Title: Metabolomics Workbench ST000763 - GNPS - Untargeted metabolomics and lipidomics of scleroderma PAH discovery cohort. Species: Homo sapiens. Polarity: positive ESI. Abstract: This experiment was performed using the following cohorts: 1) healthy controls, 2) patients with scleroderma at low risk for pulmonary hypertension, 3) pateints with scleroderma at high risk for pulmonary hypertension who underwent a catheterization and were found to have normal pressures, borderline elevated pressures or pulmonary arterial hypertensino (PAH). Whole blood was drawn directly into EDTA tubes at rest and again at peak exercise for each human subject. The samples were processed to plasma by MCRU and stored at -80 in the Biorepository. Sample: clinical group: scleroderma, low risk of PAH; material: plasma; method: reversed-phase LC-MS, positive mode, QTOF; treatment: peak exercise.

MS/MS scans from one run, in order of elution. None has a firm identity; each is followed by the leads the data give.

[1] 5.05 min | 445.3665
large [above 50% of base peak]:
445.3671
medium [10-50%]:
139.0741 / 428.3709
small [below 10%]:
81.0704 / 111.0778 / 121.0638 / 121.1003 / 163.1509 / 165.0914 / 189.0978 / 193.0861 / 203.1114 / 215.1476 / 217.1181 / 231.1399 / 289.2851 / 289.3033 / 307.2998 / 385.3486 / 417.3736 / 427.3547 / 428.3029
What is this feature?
Best ion formula, uncertain: C29H49O3+. This scan alone may not settle the call.

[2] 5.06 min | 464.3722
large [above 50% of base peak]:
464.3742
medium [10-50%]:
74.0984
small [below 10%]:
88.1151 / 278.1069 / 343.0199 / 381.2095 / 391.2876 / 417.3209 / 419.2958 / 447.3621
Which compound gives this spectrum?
Best ion formula, uncertain: C28H50NO4+. This scan alone may not settle the call.

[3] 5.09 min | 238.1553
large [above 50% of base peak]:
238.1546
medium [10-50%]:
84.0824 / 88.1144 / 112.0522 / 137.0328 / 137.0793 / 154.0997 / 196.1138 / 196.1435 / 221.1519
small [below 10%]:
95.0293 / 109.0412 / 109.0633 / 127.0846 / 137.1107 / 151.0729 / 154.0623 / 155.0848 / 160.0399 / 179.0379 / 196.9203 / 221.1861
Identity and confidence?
Best ion formula, uncertain: C12H20N3O2+. This scan alone may not settle the call.

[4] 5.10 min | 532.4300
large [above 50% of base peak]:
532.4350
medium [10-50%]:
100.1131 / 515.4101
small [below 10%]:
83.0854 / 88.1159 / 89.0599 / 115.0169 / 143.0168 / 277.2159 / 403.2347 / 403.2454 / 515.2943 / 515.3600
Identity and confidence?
Low-mass fragments fit 100.1131 C6H14N+, 89.0599 C4H9O2+, 83.0854 C6H11+.

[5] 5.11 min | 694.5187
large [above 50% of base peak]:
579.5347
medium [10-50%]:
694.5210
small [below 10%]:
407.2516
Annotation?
Ranked ion formulas (unconfirmed): C38H73NNaO8+, score 0.15.

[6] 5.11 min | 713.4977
large [above 50% of base peak]:
713.4991 [C37H75KN2O6P+ (precursor)]
medium [10-50%]:
184.0735
small [below 10%]:
88.1127 [C5H14N+] / 416.1957 [C18H36KNO5P+] / 444.2113 / 475.2741 / 503.2977 / 654.4031 / 654.4289 [C34H66KNO6P+ (C3H9N lost)] / 696.5063 / 698.5535
Best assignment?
A weak lead: SM 32:1;O2, C37H75N2O6P, [M+K]+. This ion alone may not settle the call. Estimated probability 0.55.

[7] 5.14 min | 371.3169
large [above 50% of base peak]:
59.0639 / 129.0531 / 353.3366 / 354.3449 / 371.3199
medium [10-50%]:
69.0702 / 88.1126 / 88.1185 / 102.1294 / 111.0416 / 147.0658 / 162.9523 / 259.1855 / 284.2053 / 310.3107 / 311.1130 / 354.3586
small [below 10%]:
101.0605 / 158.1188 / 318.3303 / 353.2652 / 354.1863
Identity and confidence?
Best ion formula, uncertain: C22H43O4+. This scan alone may not settle the call.

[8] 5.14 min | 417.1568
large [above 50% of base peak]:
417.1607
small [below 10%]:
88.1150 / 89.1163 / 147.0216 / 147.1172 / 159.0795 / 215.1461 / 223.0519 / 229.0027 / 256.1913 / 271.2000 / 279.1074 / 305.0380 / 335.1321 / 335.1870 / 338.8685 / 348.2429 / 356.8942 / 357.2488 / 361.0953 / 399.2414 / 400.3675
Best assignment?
Best ion formula, uncertain: C19H31O6P2+. This scan alone may not settle the call.
